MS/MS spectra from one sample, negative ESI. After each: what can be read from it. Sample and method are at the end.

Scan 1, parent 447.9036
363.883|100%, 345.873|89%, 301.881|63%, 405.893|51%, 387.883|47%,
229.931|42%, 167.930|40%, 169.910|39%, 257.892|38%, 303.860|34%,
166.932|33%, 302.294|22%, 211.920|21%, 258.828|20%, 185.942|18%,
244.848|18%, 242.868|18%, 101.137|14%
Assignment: Reads as inorganic or metal-containing ion. Estimated probability 0.80. RT = 34 s Energy setting: 40.

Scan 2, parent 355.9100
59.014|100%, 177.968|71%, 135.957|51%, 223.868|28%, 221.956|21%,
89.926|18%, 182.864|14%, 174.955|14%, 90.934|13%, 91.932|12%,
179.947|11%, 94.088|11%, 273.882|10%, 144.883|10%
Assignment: Reads as inorganic or metal-containing ion. Estimated probability 0.80. RT = 35 s Energy setting: 40.

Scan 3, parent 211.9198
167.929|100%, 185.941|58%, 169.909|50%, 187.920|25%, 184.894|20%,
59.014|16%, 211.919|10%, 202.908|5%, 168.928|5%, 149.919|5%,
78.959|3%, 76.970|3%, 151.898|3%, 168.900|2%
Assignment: Reads as inorganic or metal-containing ion. Estimated probability 0.80. RT = 34 s Energy setting: 40.

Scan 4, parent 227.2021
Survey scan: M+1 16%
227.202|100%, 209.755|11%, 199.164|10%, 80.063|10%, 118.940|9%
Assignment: Best ion formula, uncertain: C14H27O2-. RT = 36 s Energy setting: 40.

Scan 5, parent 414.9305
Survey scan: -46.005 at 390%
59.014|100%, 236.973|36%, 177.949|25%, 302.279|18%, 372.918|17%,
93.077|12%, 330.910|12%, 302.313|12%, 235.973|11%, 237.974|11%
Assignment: Reads as inorganic or metal-containing ion. Estimated probability 0.80. RT = 34 s Energy setting: 40.

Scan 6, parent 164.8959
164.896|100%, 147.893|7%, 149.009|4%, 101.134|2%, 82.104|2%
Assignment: Reads as inorganic or metal-containing ion. This scan alone may not settle the call. Estimated probability 0.78. RT = 36 s Energy setting: 40.

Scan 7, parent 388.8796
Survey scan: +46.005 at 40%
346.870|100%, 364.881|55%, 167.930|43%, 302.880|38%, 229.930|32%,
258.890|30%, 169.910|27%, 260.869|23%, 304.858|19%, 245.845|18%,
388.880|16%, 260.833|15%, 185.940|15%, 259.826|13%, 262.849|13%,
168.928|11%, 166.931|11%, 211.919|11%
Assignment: Reads as inorganic or metal-containing ion. Estimated probability 0.80. RT = 34 s Energy setting: 40.

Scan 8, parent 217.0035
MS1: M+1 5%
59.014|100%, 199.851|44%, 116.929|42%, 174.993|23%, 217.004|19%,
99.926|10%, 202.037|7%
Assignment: Neutral losses: C2H2O to 174.993. RT = 35 s Energy setting: 40.

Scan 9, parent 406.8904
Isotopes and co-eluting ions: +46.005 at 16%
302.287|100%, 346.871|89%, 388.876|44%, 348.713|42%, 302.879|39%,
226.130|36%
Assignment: Reads as inorganic or metal-containing ion. Estimated probability 0.80. RT = 36 s Energy setting: 40.

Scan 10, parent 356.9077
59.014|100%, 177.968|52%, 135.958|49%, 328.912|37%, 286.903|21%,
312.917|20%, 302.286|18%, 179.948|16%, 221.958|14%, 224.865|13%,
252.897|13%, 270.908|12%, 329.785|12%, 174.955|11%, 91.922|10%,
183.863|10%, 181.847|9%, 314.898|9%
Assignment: Reads as inorganic or metal-containing ion. Estimated probability 0.80. RT = 34 s Energy setting: 40.

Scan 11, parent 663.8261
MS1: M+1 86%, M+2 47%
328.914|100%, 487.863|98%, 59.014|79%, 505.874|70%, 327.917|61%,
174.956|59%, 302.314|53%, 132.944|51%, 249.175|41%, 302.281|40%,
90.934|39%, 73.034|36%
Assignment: Reads as inorganic or metal-containing ion. Estimated probability 0.65. RT = 34 s Energy setting: 40.

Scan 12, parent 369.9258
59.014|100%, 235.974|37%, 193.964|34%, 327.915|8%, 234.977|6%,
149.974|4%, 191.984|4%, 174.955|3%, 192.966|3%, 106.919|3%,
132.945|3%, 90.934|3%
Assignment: Reads as inorganic or metal-containing ion. Estimated probability 0.80. RT = 35 s Energy setting: 40.

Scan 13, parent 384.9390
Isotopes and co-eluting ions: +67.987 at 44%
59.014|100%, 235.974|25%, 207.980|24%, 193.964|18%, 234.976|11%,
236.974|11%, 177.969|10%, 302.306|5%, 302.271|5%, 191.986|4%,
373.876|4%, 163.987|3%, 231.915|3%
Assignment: Reads as inorganic or metal-containing ion. Estimated probability 0.80. RT = 34 s Energy setting: 40.

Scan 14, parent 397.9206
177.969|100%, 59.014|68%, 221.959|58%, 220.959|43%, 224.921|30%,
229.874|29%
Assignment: Reads as inorganic or metal-containing ion. Estimated probability 0.80. RT = 35 s Energy setting: 40.

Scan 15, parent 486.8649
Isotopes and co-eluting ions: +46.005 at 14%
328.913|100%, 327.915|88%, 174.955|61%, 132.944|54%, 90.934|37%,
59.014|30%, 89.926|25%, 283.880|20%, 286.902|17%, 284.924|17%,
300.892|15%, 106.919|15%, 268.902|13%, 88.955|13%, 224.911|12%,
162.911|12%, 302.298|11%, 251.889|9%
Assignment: Reads as inorganic or metal-containing ion. Estimated probability 0.80. RT = 34 s Energy setting: 40.

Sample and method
Source: Mus musculus
Mass spectrometer: Thermo Q Exactive HF hybrid Orbitrap
This injection: material: anterior cingulate cortex; genotype: Shank3b knockout; chromatography: Reversed phase; Thermo Hypersil GOLD aQ (100 x 2.1mm,1.9um); treatment: KO; sample source: Anterior Cingulate Cortex
Dataset: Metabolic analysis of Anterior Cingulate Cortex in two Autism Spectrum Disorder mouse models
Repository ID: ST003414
